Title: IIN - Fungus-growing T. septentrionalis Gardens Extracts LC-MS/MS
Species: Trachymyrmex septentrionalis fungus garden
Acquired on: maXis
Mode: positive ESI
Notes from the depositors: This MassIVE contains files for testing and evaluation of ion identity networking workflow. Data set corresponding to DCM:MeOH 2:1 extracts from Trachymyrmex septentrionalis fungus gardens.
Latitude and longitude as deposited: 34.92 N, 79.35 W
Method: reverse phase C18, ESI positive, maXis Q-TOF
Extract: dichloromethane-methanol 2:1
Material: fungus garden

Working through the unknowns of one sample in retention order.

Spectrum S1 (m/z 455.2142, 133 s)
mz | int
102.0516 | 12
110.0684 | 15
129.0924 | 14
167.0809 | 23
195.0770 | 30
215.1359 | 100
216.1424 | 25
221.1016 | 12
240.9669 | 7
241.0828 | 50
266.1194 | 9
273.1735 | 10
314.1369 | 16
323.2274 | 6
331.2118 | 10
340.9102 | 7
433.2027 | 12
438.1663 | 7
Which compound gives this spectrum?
The ion is C20H31N4O8+. This scan alone may not settle the call.

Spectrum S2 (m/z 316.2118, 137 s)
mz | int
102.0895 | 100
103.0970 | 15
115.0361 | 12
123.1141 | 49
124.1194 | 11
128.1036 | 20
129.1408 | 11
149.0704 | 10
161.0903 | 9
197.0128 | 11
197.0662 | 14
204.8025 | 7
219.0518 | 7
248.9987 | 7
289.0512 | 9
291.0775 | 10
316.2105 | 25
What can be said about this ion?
Best ion formula, uncertain: C16H30NO5+. This scan alone may not settle the call.

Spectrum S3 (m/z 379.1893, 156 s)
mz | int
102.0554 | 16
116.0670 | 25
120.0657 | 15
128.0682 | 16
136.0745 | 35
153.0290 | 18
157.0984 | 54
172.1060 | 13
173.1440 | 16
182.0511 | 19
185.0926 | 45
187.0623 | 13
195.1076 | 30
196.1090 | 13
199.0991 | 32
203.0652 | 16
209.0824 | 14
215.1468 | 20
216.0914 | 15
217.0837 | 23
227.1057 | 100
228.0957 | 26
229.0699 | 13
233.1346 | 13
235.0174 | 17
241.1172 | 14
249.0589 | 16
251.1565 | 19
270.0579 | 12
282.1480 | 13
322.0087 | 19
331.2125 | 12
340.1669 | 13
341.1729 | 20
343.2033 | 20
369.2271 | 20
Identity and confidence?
Low-mass fragments fit 120.0657 C4H10NO3+, 102.0554 C4H8NO2+. No formula scored well. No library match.
